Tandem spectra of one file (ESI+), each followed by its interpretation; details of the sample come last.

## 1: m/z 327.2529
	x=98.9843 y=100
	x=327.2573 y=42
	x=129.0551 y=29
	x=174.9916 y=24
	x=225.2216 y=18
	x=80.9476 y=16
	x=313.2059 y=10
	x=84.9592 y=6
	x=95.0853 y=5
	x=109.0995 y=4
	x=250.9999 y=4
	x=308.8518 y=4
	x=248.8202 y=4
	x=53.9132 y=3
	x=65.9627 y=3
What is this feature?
Tentative composition C19H35O4+. This spectrum alone may not be enough to confirm it. Much of the strong signal is not assigned to this ion. The spectrum may be mixed. Elutes at 14.8 min. CE 32.

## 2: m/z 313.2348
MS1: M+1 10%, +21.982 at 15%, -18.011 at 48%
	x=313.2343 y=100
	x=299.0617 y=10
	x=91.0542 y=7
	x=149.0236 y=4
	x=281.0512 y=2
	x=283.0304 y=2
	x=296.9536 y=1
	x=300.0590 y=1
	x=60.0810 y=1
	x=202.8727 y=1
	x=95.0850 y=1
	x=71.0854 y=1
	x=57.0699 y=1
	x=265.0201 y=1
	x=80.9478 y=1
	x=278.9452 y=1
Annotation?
Small ions: 95.0850 C7H11+, 91.0542 C7H7+, 71.0854 C5H11+, 60.0810 C3H10N+, 57.0699 C4H9+. Often a marker: 91.0542 (benzyl or tropylium); isomers are possible. Formula: undetermined. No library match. Elutes at 14.9 min. CE 32.

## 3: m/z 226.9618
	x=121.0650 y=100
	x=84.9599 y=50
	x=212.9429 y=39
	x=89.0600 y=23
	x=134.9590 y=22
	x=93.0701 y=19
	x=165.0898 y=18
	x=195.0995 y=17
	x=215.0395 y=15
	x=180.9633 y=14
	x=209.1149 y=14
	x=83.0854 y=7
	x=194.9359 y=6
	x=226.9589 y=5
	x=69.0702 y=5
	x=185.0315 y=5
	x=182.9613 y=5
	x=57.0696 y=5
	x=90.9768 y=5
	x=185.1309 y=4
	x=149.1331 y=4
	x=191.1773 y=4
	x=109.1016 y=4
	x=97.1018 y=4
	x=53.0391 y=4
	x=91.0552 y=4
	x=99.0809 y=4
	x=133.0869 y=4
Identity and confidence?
Formula: undetermined. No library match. The spectrum may be mixed. Elutes at 14.9 min. CE 32.

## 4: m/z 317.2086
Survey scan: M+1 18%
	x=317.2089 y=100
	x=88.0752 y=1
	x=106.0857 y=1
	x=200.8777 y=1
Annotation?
The ion is C18H30NaO3+. Another ion of the same compound would help confirm this. Elutes at 14.8 min. CE 32.

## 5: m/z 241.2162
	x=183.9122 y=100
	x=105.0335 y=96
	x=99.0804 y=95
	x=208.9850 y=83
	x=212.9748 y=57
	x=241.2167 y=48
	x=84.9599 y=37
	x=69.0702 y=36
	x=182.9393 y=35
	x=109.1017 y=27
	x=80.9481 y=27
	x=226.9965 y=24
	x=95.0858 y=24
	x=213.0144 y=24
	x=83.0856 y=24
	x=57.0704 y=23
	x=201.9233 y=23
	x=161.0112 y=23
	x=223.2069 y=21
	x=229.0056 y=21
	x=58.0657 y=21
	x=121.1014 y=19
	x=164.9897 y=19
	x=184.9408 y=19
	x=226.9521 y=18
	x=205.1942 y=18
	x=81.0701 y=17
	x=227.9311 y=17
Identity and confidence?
Ion C15H29O2+, likely [M+H]+ of C15H28O2; structure open. The spectrum may be mixed. Elutes at 14.9 min. CE 32.

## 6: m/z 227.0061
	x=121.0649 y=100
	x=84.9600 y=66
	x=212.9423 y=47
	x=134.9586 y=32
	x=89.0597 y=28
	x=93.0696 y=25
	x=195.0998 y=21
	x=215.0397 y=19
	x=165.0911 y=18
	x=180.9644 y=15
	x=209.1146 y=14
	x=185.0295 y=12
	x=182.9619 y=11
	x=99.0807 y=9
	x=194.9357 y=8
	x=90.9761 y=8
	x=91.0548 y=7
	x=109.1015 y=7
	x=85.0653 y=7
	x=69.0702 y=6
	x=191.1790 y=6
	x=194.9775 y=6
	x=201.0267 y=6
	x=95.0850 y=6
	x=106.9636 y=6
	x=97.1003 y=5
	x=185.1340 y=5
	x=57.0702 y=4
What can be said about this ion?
Formula: undetermined. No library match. The spectrum may be mixed. Elutes at 14.9 min. CE 32.

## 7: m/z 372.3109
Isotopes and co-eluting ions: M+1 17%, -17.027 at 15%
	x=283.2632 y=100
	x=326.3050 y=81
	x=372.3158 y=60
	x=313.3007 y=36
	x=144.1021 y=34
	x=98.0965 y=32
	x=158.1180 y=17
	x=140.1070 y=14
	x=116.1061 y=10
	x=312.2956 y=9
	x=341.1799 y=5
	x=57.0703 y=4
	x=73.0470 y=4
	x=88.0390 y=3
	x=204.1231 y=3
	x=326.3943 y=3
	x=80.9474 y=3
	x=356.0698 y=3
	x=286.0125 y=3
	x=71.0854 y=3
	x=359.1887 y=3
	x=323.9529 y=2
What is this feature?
Losses from the precursor: CH2O2 to 326.3050. Small ions: 158.1180 C8H16NO2+, 144.1021 C7H14NO2+, 140.1070 C8H14NO+, 98.0965 C6H12N+. Formula: undetermined. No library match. Elutes at 14.9 min. CE 32.

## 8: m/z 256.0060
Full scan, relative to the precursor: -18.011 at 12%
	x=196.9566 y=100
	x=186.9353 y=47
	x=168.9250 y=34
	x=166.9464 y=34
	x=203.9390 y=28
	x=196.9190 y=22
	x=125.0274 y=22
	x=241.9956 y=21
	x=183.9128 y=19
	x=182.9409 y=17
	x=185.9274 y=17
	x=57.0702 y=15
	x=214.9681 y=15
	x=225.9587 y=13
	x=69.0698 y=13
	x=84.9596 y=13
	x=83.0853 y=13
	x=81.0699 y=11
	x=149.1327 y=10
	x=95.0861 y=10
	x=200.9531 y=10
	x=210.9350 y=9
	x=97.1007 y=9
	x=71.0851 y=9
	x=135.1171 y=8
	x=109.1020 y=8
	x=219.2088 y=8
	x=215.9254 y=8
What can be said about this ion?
Likely inorganic or metal-containing ion. Elutes at 14.9 min. CE 32.

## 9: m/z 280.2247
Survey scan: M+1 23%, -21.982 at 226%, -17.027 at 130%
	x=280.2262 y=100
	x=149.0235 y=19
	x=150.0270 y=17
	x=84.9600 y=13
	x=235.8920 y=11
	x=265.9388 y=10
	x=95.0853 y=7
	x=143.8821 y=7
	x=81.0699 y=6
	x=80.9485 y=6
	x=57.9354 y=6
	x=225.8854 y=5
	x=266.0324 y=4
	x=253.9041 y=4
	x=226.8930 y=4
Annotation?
The ion is C15H31NNaO2+. Another ion of the same compound would help confirm this. Elutes at 14.9 min. CE 32.

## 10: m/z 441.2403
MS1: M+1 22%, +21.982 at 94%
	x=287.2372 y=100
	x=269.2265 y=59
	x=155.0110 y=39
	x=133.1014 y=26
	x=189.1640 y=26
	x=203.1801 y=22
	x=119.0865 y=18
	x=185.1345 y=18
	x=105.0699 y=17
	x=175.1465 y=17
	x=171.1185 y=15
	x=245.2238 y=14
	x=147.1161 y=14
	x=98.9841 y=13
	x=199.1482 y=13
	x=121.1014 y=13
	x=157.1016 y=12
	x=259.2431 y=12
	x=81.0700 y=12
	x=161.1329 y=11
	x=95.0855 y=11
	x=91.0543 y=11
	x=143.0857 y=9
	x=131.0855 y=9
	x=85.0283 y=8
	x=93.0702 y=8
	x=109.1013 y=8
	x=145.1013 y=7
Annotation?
Small ions: 161.1329 C12H17+, 157.1016 C12H13+, 145.1013 C11H13+, 143.0857 C11H11+, 133.1014 C10H13+, 131.0855 C10H11+, 121.1014 C9H13+, 109.1013 C8H13+, 105.0699 C8H9+, 95.0855 C7H11+, 93.0702 C7H9+, 91.0543 C7H7+, 85.0283 C4H5O2+, 81.0700 C6H9+. Formula: undetermined. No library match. Elutes at 14.9 min. CE 32.

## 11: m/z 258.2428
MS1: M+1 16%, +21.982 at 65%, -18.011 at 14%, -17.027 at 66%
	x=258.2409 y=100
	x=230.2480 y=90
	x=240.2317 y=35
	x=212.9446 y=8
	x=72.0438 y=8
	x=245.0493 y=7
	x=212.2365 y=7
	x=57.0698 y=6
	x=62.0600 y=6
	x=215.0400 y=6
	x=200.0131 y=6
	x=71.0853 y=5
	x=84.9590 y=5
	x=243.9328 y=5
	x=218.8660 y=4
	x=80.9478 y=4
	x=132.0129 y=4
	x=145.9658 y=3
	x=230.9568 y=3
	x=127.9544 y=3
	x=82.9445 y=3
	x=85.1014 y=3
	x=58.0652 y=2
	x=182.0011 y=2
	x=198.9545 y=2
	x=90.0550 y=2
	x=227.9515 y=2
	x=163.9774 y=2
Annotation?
Losses from the precursor: H2O to 240.2317, CO to 230.2480. Candidate ion formulas, none certain: C15H32NO2+ (score 0.92, explains 41%). The first would be C15H31NO2 as [M+H]+. Assuming C15H32NO2+: fragments: 240.2317 C15H30NO+, 230.2480 C14H32NO+, 212.2365 C14H30N+, 72.0438 C3H6NO+, 71.0853 C5H11+, 62.0600 C2H8NO+, 57.0698 C4H9+. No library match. Elutes at 14.8 min. CE 32.

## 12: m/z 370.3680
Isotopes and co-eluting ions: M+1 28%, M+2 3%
	x=311.2944 y=100 "C20H39O2+ (C3H9N lost)"
	x=370.3667 y=55 "C23H48NO2+ precursor"
	x=57.0701 y=3
	x=95.0854 y=2
	x=71.0857 y=2
Which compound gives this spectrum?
Likely Choline stearate, CCCCCCCCCCCCCCCCCC(=O)OCC[N+](C)(C)C or a close isomer (C23H48NO2, [M]+). Class: Organonitrogen compounds. Elutes at 14.9 min. CE 32.
Structure candidates for C23H48NO2 [M]+, most likely first: Choline stearate, CCCCCCCCCCCCCCCCCC(=O)OCC[N+](C)(C)C: 79% | something else: 21%

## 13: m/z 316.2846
	x=106.0864 y=100 "C4H12NO2+"
	x=88.0758 y=60 "C4H10NO+"
	x=57.0702 y=26 "C4H9+"
	x=298.3120 y=20
	x=70.0653 y=19 "C4H8N+"
	x=71.0857 y=18 "C5H11+"
	x=85.1011 y=10 "C6H13+"
	x=102.0916 y=7 "C5H12NO+"
	x=134.0812 y=7 "C5H12NO3+"
	x=79.0739 y=6
	x=256.2653 y=6
	x=79.0853 y=5
	x=74.0600 y=5 "C3H8NO+"
Which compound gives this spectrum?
Ion C18H38NO3+, likely [M+H]+ of C18H37NO3; structure open. The spectrum may be mixed. Elutes at 14.9 min. CE 32.
Structure candidates for C18H37NO3 [M+H]+, most likely first: N,N-bis(2-hydroxyethyl)tetradecanamide, CCCCCCCCCCCCCC(=O)N(CCO)CCO: 25% | something else: 75%

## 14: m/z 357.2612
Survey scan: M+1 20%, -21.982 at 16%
	x=357.2616 y=100 "C18H38NaO5+ precursor"
	x=265.2513 y=2 "C16H34NaO+ (C2H4O4 lost)"
	x=339.2896 y=1
	x=228.1305 y=1
	x=57.0702 y=1 "C4H9+"
	x=227.1289 y=1
	x=83.0856 y=1 "C6H11+"
	x=81.0701 y=1 "C6H9+"
	x=135.1169 y=1 "C10H15+"
	x=95.0855 y=1 "C7H11+"
	x=97.1009 y=1 "C7H13+"
	x=121.1015 y=1 "C9H13+"
	x=69.0701 y=1 "C5H9+"
	x=109.1006 y=1 "C8H13+"
	x=296.9563 y=1
	x=290.9619 y=1
	x=355.1360 y=1
	x=93.0697 y=1 "C7H9+"
Best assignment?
[M+Na]+ of C18H38O5; a weak lead is 2-[2-[2-(2-decoxyethoxy)ethoxy]ethoxy]ethanol, CCCCCCCCCCOCCOCCOCCOCCO or something close to it. Class: Organooxygen compounds. Another ion of the same compound would help confirm this. Elutes at 14.9 min. CE 32.

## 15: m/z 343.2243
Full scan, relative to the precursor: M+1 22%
	x=343.2249 y=100 "C20H32NaO3+ precursor"
	x=325.2137 y=47 "C20H30NaO2+ (H2O lost)"
	x=311.1923 y=3
	x=284.2670 y=2
	x=293.1788 y=2
	x=240.2316 y=1
Annotation?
Tentative composition C20H32NaO3+. Elutes at 14.9 min. CE 32.
Structure candidates for C20H32O3 [M+Na]+, most likely first: Isonerylgeraniol-18-oic acid, CC(C)=CCCC(=CCCC(C)=CCCC(C)=CCO)C(=O)O: 4% | CC(C)=CCCC(=CCCC(C=O)=CCCC(C)=CCO)CO: 4% | omega-hydroxygeranylgeranic acid, CC(=CCCC(C)=CCCC(C)=CCCC(C)=CC(=O)O)CO: 3% | something else: 89%

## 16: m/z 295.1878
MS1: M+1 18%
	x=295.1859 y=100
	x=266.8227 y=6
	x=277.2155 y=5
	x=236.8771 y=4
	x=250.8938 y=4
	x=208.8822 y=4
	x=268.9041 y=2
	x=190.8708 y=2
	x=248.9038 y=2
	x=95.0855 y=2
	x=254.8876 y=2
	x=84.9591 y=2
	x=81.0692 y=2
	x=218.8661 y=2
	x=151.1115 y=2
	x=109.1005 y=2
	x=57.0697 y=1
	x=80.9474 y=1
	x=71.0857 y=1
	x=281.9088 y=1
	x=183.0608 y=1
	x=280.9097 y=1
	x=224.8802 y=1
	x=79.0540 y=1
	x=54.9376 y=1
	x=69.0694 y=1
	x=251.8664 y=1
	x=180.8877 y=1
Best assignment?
Small ions: 95.0855 C7H11+, 79.0540 C6H7+, 71.0857 C5H11+, 69.0694 C5H9+, 57.0697 C4H9+. Formula: undetermined. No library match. Elutes at 14.9 min. CE 32.

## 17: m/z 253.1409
	x=197.1172 y=100 "C11H17O3+ (CH5NaO lost)"
	x=253.1418 y=59 "C12H22NaO4+ precursor"
	x=98.9843 y=46
	x=141.0543 y=37 "C7H9O3+"
	x=84.9597 y=33
	x=175.0063 y=24
	x=57.0702 y=20 "C4H9+"
	x=109.1015 y=19 "C8H13+"
	x=81.0700 y=19 "C6H9+"
	x=163.0064 y=17
	x=179.1067 y=14 "C11H15O2+ (CH7NaO2 lost)"
	x=123.0448 y=14 "C7H7O2+"
	x=95.0852 y=14 "C7H11+"
	x=221.0106 y=12
	x=83.0852 y=12 "C6H11+"
	x=69.0698 y=11 "C5H9+"
	x=238.9457 y=9
	x=123.1156 y=8
	x=67.0538 y=8 "C5H7+"
	x=80.9465 y=7
	x=119.0845 y=7
	x=79.0546 y=7 "C6H7+"
	x=211.1460 y=7
	x=151.1108 y=7
	x=98.0372 y=7
	x=111.8914 y=6
	x=78.8759 y=6
What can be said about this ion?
Tentative composition C12H22NaO4+. This spectrum alone may not be enough to confirm it. The spectrum may be mixed. Elutes at 14.8 min. CE 32.

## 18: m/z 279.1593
	x=149.0236 y=100 "C8H5O3+"
	x=95.0855 y=32 "C7H11+"
	x=81.0699 y=31 "C6H9+"
	x=67.0545 y=21 "C5H7+"
	x=109.1012 y=17 "C8H13+"
	x=235.0116 y=13
	x=57.0702 y=12 "C4H9+"
	x=121.1006 y=10 "C9H13+"
	x=123.1171 y=10 "C9H15+"
	x=217.0010 y=9
	x=135.1169 y=8 "C10H15+"
	x=265.0204 y=8
	x=261.2224 y=7
	x=247.0125 y=7
	x=84.9598 y=7
	x=208.8837 y=7
	x=137.1322 y=7 "C10H17+"
	x=107.0851 y=6 "C8H11+"
	x=93.0703 y=6 "C7H9+"
	x=80.9471 y=6
	x=147.1166 y=6 "C11H15+"
	x=69.0701 y=6 "C5H9+"
	x=205.0001 y=6
	x=232.9234 y=5
	x=133.1004 y=5 "C10H13+"
	x=233.0681 y=5
	x=97.1005 y=5 "C7H13+"
	x=173.1327 y=4 "C13H17+"
Identity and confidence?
[M+H]+ of C16H22O4; a weak lead is Dibutyl phthalate, CCCCOC(=O)c1ccccc1C(=O)OCCCC or something close to it. Class: Benzene and substituted derivatives. The spectrum may be mixed. Elutes at 14.9 min. CE 32.
Structure candidates for C16H22O4 [M+H]+, most likely first: Dibutyl phthalate, CCCCOC(=O)c1ccccc1C(=O)OCCCC: 56% | Diisobutyl phthalate, CC(C)COC(=O)c1ccccc1C(=O)OCC(C)C: 6% | something else: 38%

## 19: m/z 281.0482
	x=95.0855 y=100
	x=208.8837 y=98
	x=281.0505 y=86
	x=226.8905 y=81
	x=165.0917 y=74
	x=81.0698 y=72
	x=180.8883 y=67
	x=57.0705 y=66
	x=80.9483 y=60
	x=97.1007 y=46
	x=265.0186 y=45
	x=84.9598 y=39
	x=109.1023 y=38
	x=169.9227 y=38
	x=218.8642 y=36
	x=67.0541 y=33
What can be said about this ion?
Likely inorganic or metal-containing ion. This scan alone may not settle the call. The spectrum may be mixed. Elutes at 14.9 min. CE 32.

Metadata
Acquired on: Thermo Q Exactive HF-X Orbitrap
This injection: run type: pooled QC; chromatography: Reversed phase; Acquity UPLC HSS T3 C18 (100 x 2.1mm, 1.8um); material: Seminal plasma
Study: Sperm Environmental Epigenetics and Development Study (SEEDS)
